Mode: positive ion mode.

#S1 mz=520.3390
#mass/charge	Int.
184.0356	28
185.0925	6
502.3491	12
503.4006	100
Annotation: Ion formula probably C26H51NO7P+. This scan alone may not settle the call. Some main peaks are unassigned, so the spectrum may be mixed. Observed at 4900 s. CE 35.

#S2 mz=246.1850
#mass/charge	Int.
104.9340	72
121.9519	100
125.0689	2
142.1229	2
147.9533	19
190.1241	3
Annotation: Composition C16H24NO+; not identified further. This scan alone may not settle the call. Some main peaks are unassigned, so the spectrum may be mixed. Observed at 4947 s. CE 35.

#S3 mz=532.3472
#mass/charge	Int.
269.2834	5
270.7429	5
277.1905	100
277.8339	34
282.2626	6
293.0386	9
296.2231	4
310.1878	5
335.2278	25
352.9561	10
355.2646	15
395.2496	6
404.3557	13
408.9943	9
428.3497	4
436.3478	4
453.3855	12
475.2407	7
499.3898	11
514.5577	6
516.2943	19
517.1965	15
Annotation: Ion formula probably C27H50NO9+. This scan alone may not settle the call. Observed at 4865 s. CE 35.

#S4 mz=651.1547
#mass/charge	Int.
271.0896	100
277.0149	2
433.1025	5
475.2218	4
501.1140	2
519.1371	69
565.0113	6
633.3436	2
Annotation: Composition C29H31O17+; not identified further. This scan alone may not settle the call. Some main peaks are unassigned, so the spectrum may be mixed. Observed at 4906 s. CE 35.

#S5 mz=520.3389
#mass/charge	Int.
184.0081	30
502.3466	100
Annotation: Ion formula probably C26H51NO7P+. Some main peaks are unassigned, so the spectrum may be mixed. Observed at 4919 s. CE 35.

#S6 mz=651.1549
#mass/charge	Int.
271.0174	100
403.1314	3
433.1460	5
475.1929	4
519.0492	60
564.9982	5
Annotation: Composition C29H31O17+; not identified further. This scan alone may not settle the call. Some main peaks are unassigned, so the spectrum may be mixed. Observed at 4935 s. CE 35.

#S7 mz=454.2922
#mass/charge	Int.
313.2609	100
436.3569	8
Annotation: Ion formula probably C21H45NO7P+. (p = 0.64). Observed at 4902 s. CE 35.

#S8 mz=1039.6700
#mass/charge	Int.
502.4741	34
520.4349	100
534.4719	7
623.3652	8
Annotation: Ion formula probably C52H101N2O14P2+. Another ion of the same compound would help confirm this. Some main peaks are unassigned, so the spectrum may be mixed. Observed at 4911 s. CE 35.

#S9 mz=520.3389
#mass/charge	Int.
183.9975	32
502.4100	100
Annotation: Ion formula probably C26H51NO7P+. This scan alone may not settle the call. Some main peaks are unassigned, so the spectrum may be mixed. Observed at 4917 s. CE 35.

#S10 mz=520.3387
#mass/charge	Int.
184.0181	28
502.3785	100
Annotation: Ion formula probably C26H51NO7P+. This scan alone may not settle the call. Some main peaks are unassigned, so the spectrum may be mixed. Observed at 4915 s. CE 35.

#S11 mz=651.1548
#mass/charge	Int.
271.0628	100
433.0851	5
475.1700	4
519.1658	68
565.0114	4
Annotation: Composition C29H31O17+; not identified further. This scan alone may not settle the call. Observed at 4883 s. CE 35.

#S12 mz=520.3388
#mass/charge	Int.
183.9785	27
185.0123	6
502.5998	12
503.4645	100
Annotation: Composition C26H51NO7P+; not identified further. This scan alone may not settle the call. Some main peaks are unassigned, so the spectrum may be mixed. Observed at 4921 s. CE 35.

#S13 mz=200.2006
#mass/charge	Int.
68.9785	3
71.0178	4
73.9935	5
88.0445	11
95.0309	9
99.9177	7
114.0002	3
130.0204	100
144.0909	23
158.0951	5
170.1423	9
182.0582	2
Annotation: Ion formula probably C12H26NO+. Some main peaks are unassigned, so the spectrum may be mixed. Observed at 4894 s. CE 35.

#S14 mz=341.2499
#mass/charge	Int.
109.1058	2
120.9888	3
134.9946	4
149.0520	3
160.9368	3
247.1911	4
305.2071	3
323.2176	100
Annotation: Ion formula probably C20H37O2S+. This scan alone may not settle the call. Some main peaks are unassigned, so the spectrum may be mixed. Observed at 4884 s. CE 35.

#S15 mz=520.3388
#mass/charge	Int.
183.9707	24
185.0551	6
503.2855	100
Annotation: Composition C26H51NO7P+; not identified further. This scan alone may not settle the call. Some main peaks are unassigned, so the spectrum may be mixed. Observed at 4923 s. CE 35.

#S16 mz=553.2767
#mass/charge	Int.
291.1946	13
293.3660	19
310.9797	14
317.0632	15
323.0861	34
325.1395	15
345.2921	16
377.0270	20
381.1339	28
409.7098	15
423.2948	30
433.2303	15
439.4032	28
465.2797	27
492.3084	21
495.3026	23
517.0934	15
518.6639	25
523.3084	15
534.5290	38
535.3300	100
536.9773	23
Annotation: Ion formula probably C27H46KO9+. Another ion of the same compound would help confirm this. Some main peaks are unassigned, so the spectrum may be mixed. Observed at 4869 s. CE 35.

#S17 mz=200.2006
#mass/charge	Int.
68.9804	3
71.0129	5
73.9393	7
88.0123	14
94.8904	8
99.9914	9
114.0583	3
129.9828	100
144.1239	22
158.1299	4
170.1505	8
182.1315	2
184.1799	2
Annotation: Ion formula probably C12H26NO+. Some main peaks are unassigned, so the spectrum may be mixed. Observed at 4873 s. CE 35.

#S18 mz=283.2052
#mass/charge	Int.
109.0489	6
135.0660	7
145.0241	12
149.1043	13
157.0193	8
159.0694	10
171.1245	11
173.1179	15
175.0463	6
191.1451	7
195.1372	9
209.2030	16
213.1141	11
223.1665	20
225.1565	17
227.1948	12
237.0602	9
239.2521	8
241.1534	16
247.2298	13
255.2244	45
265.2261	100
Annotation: Ion formula probably C20H27O+. This scan alone may not settle the call. Some main peaks are unassigned, so the spectrum may be mixed. Observed at 4951 s. CE 35.

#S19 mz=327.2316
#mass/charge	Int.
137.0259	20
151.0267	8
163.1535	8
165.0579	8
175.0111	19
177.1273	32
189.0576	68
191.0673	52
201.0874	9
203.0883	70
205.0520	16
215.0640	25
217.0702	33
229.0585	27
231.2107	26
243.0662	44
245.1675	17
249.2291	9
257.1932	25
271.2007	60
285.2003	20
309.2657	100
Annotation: Ion formula probably C22H31O2+. Some main peaks are unassigned, so the spectrum may be mixed. Observed at 4862 s. CE 35.

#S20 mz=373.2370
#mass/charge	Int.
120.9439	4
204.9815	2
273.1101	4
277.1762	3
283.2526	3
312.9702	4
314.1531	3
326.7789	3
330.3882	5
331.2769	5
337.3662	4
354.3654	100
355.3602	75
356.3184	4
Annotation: Composition C23H33O4+; not identified further. This scan alone may not settle the call. Some main peaks are unassigned, so the spectrum may be mixed. Observed at 4948 s. CE 35.

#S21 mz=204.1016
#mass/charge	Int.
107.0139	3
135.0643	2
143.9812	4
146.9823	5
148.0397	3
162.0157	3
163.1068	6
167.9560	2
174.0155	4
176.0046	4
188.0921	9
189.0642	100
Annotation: Composition C12H14NO2+; not identified further. This scan alone may not settle the call. Some main peaks are unassigned, so the spectrum may be mixed. Observed at 4947 s. CE 35.

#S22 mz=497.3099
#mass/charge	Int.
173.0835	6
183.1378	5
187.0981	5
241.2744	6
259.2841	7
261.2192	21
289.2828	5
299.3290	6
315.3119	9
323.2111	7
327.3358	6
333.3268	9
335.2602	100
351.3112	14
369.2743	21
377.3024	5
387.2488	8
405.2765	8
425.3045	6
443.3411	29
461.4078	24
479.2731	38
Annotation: Ion formula probably C27H45O8+. This scan alone may not settle the call. Observed at 4875 s. CE 35.

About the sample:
Listed for the study as a whole: Petroselinum crispum, blank sample
Instrument: LTQ-FT (Thermo Fisher Scientific)
This injection: treatment: greenhouse grown; cultivar: Paramount; organism: Petroselinum crispum; tissue: shoot
Data set: LC-MS analysis of parsley
Repository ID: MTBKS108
